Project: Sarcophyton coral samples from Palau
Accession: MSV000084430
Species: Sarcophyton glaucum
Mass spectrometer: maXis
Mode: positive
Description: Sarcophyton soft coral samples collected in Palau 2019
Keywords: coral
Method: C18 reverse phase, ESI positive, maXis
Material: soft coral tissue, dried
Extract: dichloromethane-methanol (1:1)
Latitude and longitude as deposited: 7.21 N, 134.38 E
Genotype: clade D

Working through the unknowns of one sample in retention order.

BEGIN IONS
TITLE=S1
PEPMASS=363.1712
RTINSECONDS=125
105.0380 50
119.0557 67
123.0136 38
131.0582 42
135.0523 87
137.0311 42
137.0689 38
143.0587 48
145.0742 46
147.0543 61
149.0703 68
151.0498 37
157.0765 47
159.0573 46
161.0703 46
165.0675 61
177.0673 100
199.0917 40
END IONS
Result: Unassigned.

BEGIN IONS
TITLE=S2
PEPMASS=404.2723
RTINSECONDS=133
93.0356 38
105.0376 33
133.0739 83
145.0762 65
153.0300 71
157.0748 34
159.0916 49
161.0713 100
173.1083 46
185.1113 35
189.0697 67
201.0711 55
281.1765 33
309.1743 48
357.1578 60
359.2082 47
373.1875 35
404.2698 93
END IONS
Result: Fragments with one fitting formula: 153.0300 C6H5N2O3+, 145.0762 C9H9N2+.

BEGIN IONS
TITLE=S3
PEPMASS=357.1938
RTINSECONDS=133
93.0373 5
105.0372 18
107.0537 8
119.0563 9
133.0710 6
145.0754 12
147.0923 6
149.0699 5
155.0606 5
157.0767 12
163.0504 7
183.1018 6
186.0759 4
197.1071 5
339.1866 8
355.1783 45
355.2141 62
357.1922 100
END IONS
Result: Fragments with one fitting formula: 145.0754 C9H9N2+.

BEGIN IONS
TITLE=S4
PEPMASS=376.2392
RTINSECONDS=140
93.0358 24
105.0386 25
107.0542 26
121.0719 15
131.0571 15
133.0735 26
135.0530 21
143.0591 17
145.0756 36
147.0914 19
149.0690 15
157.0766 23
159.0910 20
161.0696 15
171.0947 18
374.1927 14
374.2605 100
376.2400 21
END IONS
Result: Fragments with one fitting formula: 145.0756 C9H9N2+.

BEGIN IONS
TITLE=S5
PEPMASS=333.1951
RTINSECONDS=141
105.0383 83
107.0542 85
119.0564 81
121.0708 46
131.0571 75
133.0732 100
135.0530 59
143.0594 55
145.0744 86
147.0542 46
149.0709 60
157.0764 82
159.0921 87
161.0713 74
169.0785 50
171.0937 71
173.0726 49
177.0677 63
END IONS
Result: No annotation.

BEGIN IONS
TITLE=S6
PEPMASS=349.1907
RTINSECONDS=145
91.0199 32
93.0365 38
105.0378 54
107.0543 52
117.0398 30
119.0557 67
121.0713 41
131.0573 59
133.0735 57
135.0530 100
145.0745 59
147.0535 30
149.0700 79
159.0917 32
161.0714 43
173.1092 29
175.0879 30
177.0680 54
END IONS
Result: Not annotated.

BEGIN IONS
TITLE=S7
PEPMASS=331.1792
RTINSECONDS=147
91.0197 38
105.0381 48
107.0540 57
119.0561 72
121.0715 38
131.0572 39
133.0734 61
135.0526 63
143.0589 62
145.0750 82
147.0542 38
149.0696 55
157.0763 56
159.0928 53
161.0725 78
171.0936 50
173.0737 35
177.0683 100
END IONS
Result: Unknown.

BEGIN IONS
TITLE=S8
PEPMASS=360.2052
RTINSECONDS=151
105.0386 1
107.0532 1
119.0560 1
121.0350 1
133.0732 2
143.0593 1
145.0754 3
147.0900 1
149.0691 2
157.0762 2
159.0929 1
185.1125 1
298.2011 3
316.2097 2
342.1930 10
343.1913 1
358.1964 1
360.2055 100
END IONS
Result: Neutral losses: H2O to 342.1930. Fragments with one fitting formula: 145.0754 C9H9N2+. Formula candidates: C16H31N3O4P+, score 0.31.

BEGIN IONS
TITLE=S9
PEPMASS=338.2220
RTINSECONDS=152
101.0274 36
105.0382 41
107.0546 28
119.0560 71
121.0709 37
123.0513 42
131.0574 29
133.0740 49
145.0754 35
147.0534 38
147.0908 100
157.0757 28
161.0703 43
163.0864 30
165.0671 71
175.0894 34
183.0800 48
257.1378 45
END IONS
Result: Fragments with one fitting formula: 145.0754 C9H9N2+.

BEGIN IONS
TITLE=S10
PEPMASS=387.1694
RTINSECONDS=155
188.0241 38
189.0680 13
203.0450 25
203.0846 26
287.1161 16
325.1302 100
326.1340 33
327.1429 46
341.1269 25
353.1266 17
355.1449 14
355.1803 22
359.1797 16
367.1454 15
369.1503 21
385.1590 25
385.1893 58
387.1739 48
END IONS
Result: Ion formula probably C22H24N2NaO3+. This ion alone may not settle the call.

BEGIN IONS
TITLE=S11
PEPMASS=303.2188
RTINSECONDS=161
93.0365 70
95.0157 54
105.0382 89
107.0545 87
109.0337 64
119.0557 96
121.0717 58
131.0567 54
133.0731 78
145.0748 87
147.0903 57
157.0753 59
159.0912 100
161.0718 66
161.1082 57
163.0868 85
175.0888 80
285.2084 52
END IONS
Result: Neutral losses: H2O to 285.2084.

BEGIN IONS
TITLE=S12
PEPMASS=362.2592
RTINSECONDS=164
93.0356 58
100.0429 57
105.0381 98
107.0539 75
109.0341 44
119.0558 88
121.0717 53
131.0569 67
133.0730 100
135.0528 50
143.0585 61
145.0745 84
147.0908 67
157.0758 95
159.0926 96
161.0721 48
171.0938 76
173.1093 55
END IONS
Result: No annotation.

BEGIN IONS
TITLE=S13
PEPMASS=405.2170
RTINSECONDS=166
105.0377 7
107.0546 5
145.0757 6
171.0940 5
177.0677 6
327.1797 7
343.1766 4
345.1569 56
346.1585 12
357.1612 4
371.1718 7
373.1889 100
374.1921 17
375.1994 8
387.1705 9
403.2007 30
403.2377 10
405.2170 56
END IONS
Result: Neutral losses: CH4O to 373.1889. Fragments with one fitting formula: 145.0757 C9H9N2+.

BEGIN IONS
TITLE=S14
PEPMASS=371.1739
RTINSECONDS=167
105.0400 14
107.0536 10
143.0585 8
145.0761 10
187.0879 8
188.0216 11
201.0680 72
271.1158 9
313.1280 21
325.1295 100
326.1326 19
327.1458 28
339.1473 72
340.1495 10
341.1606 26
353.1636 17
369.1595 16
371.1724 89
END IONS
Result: Neutral losses: H2O to 353.1636, CH4O to 339.1473. Fragments with one fitting formula: 145.0761 C9H9N2+.

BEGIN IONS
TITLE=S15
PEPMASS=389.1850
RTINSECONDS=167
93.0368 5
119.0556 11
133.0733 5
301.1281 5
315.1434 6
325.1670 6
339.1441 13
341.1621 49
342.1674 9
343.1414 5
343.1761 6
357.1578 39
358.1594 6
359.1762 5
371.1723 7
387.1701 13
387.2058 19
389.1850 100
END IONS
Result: Neutral losses: CH4O to 357.1578, C2H6O to 343.1414.

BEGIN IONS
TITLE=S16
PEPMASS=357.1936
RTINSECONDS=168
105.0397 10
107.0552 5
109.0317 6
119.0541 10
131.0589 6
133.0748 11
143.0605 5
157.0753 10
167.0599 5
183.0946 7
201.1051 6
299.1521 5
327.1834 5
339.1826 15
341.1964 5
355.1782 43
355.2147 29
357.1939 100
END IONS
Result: Neutral losses: H2O to 339.1826, CH2O to 327.1834.

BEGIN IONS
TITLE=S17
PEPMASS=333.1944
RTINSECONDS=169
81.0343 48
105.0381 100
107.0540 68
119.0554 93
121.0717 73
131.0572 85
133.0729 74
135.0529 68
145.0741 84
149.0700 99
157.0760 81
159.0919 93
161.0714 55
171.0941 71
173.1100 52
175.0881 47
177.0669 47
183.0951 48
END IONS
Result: No confident match or formula.

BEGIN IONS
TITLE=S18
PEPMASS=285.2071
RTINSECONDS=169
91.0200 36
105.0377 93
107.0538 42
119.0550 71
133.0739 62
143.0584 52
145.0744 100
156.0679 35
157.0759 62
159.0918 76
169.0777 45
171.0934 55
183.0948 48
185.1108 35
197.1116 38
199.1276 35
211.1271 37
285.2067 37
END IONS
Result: Unknown.

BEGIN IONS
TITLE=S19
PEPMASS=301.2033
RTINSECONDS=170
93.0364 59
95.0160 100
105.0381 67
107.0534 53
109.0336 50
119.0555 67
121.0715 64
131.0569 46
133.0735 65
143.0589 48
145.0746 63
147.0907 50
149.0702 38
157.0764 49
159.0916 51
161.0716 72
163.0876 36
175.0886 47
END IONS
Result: Unknown.

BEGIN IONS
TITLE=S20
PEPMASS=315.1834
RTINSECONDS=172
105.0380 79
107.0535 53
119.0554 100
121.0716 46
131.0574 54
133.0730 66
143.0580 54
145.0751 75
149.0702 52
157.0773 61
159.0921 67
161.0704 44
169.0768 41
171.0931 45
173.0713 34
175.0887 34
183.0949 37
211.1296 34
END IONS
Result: Unassigned.

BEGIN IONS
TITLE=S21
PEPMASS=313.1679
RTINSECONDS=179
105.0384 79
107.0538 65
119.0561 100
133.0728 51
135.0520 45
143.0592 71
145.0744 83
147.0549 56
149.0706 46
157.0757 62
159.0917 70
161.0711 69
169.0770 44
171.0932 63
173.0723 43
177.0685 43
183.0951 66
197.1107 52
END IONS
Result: Unassigned.

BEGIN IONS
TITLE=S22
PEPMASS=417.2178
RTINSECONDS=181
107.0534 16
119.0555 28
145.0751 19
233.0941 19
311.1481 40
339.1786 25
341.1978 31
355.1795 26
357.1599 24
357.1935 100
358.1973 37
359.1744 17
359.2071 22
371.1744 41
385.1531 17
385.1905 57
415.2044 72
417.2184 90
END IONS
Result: Neutral losses: CH4O to 385.1905, C2H6O to 371.1744.

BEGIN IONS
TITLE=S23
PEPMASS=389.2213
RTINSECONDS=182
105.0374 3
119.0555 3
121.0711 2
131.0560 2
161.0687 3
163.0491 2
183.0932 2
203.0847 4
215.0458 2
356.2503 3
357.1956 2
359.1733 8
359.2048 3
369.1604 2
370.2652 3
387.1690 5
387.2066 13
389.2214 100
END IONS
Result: No confident match or formula.

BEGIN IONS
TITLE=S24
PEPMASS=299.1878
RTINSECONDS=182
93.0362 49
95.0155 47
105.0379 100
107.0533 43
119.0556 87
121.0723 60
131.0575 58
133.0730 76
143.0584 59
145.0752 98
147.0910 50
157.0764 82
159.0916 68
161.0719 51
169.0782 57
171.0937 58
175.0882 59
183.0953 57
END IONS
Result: Unknown.

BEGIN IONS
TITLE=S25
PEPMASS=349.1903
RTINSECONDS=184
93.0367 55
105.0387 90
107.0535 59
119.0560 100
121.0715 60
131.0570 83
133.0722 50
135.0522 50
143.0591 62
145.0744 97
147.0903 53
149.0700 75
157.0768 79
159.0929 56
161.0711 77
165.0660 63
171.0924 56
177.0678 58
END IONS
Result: Not annotated.
